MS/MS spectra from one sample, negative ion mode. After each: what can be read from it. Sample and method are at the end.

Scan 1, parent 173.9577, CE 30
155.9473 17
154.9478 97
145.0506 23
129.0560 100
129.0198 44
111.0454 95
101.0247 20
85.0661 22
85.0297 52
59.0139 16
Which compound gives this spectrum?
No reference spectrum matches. No formula scored well. The spectrum may be mixed. It comes off at 18 s.

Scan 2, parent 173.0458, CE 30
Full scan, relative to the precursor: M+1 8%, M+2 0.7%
173.0458 86 C7H9O5- precursor
154.9477 100
145.0509 17 C6H9O4- loss of CO
129.0561 78 C6H9O3- loss of CO2
129.0197 33 C5H5O4- loss of C2H4O
111.0455 71 C6H7O2- loss of CH2O3
101.0247 15 C4H5O3- loss of C3H4O2
85.0661 17 C5H9O- loss of C2O4
85.0297 37 C4H5O2- loss of C3H4O3
59.0140 12 C2H3O2- loss of C5H6O3
Annotation?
Ion C7H9O5-, likely [M-H]- of C7H10O5; structure open. It comes off at 18 s.
Possible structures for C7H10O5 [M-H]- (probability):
- 2-Oxoheptanedioic acid, O=C(O)CCCCC(=O)C(=O)O 30%
- C=C(C(=O)O)C(O)CCC(=O)O (in silico) 5%
- 2-(2-oxoethyl)pentanedioic acid, O=CCC(CCC(=O)O)C(=O)O 4%
- O=C(O)CCC1OC(=O)CC1O (in silico) 3%
- none of these 58%

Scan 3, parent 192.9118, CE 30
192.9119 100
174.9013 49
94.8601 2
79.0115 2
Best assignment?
Reads as inorganic or metal-containing ion. This scan alone may not settle the call. It comes off at 18 s.

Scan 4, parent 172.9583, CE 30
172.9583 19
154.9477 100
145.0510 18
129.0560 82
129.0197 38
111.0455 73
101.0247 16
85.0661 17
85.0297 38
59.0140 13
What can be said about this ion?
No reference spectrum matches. No formula scored well. Neutral losses: H2O to 154.9477. The spectrum may be mixed. It comes off at 18 s.

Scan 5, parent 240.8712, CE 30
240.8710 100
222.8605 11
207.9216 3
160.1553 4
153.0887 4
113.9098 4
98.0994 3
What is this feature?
Reads as inorganic or metal-containing ion. This scan alone may not settle the call. It comes off at 18 s.

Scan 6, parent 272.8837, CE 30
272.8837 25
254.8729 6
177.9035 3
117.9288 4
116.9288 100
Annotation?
Reads as inorganic or metal-containing ion. It comes off at 19 s.

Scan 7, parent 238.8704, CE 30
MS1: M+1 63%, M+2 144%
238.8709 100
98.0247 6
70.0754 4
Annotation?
Reads as inorganic or metal-containing ion. This scan alone may not settle the call. It comes off at 19 s.

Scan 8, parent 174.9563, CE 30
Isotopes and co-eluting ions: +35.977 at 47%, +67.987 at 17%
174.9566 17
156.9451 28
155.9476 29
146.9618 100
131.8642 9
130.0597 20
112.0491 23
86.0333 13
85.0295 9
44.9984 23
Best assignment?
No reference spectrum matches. No formula scored well. Neutral losses: H2O to 156.9451, CO to 146.9618. It comes off at 19 s.

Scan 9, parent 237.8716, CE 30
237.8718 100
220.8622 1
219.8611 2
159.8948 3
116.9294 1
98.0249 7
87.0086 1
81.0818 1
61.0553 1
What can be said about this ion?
Reads as inorganic or metal-containing ion. It comes off at 19 s.

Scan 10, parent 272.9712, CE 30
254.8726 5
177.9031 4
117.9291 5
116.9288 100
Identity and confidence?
Reads as inorganic or metal-containing ion. The spectrum may be mixed. It comes off at 19 s.

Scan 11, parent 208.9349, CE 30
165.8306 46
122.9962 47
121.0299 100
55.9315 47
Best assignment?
Best ion formula, uncertain: C5H3Cl2N2OS-. This scan alone may not settle the call. Some main peaks are unassigned, so the spectrum may be mixed. It comes off at 20 s.

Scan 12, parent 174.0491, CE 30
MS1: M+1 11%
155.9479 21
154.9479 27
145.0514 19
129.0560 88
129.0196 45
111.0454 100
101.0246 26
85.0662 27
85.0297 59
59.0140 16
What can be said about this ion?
Ion C7H9O5-, likely [M-H]- of C7H10O5; structure open. The selected precursor is its M+1 isotope peak. It comes off at 20 s.

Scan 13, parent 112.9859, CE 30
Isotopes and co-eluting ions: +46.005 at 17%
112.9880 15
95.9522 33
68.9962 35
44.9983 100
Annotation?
Composition C2F3O2-; not identified further. Some main peaks are unassigned, so the spectrum may be mixed. It comes off at 20 s.

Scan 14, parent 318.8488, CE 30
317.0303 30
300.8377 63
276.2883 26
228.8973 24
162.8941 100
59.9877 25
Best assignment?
Reads as inorganic or metal-containing ion. It comes off at 20 s.

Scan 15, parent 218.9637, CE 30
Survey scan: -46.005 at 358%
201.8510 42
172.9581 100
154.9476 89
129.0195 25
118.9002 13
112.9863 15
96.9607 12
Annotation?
Reads as inorganic or metal-containing ion. It comes off at 20 s.

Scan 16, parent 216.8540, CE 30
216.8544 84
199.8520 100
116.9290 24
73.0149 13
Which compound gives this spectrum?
Reads as inorganic or metal-containing ion. This scan alone may not settle the call. It comes off at 21 s.

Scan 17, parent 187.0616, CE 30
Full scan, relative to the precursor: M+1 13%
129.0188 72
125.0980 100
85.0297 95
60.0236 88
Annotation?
Ion C8H11O5-, likely [M-H]- of C8H12O5; structure open. Some main peaks are unassigned, so the spectrum may be mixed. It comes off at 21 s.

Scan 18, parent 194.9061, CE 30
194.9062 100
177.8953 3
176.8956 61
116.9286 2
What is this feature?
Reads as inorganic or metal-containing ion. It comes off at 22 s.

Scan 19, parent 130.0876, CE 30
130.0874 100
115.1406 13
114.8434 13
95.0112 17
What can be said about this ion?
Ion C6H12NO2-, likely [M-H]- of C6H13NO2; structure open. It comes off at 22 s.

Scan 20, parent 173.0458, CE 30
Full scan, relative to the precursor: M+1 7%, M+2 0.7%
173.0459 87 C7H9O5- precursor
154.9478 100
145.0510 19 C6H9O4- loss of CO
129.0561 78 C6H9O3- loss of CO2
129.0197 35 C5H5O4- loss of C2H4O
111.0455 72 C6H7O2- loss of CH2O3
101.0248 16 C4H5O3- loss of C3H4O2
85.0661 18 C5H9O- loss of C2O4
85.0297 38 C4H5O2- loss of C3H4O3
59.0140 12 C2H3O2- loss of C5H6O3
What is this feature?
Ion C7H9O5-, likely [M-H]- of C7H10O5; structure open. It comes off at 22 s.
Possible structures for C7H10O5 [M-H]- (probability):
- 2-Oxoheptanedioic acid, O=C(O)CCCCC(=O)C(=O)O 30%
- C=C(C(=O)O)C(O)CCC(=O)O (in silico) 5%
- 2-(2-oxoethyl)pentanedioic acid, O=CCC(CCC(=O)O)C(=O)O 4%
- O=C(O)CCC1OC(=O)CC1O (in silico) 3%
- none of these 58%

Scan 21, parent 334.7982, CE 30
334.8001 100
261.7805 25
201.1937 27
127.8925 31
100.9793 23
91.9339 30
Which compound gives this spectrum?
Reads as inorganic or metal-containing ion. It comes off at 22 s.

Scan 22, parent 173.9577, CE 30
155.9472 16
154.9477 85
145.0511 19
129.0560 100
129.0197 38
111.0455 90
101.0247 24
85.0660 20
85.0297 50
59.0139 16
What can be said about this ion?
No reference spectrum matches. No formula scored well. The spectrum may be mixed. It comes off at 22 s.

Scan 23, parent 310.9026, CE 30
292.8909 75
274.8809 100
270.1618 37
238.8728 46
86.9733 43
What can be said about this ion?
Reads as inorganic or metal-containing ion. It comes off at 22 s.

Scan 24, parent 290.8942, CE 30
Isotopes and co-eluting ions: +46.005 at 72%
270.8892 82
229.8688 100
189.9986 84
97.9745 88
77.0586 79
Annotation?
Reads as inorganic or metal-containing ion. It comes off at 22 s.

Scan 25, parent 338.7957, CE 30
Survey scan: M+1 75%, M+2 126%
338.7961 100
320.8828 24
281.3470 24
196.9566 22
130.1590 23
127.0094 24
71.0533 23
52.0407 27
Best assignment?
Reads as inorganic or metal-containing ion. This scan alone may not settle the call. It comes off at 23 s.

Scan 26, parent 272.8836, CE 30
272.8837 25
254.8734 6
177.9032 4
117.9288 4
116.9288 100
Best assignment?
Reads as inorganic or metal-containing ion. It comes off at 23 s.

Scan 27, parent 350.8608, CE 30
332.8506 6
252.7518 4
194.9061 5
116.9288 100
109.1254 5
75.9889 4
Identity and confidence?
Reads as inorganic or metal-containing ion. It comes off at 23 s.

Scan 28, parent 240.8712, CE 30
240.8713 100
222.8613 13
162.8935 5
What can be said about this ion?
Reads as inorganic or metal-containing ion. This scan alone may not settle the call. It comes off at 23 s.

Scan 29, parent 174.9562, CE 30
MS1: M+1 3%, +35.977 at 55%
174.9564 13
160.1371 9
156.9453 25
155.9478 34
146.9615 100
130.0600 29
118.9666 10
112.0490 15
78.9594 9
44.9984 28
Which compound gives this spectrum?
Reads as inorganic or metal-containing ion. This scan alone may not settle the call. It comes off at 23 s.

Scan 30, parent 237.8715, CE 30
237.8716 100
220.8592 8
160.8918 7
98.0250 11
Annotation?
Reads as inorganic or metal-containing ion. This scan alone may not settle the call. It comes off at 24 s.

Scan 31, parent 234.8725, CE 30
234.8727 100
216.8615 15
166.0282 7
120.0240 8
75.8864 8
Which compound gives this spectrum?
Reads as inorganic or metal-containing ion. This scan alone may not settle the call. It comes off at 24 s.

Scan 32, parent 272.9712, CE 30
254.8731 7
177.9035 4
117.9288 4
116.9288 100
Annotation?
Reads as inorganic or metal-containing ion. The spectrum may be mixed. It comes off at 24 s.

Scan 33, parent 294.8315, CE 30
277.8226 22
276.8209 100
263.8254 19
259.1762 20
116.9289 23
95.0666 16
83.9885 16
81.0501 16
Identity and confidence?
Reads as inorganic or metal-containing ion. It comes off at 24 s.

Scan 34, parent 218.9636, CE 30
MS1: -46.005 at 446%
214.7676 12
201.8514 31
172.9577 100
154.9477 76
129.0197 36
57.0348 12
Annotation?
Reads as inorganic or metal-containing ion. It comes off at 24 s.

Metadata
MS platform: Thermo Orbitrap Exploris 120
Study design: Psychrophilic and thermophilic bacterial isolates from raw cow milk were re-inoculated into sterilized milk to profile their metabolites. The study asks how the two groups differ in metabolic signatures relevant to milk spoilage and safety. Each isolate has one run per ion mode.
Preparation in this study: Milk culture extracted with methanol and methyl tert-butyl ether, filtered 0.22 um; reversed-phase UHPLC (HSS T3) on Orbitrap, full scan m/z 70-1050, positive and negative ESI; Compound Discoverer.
Material: sterilized milk culture
Treatment: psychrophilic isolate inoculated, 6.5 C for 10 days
Method: negative ion mode
Strain: isolate D73
Group: psychrophile
Project: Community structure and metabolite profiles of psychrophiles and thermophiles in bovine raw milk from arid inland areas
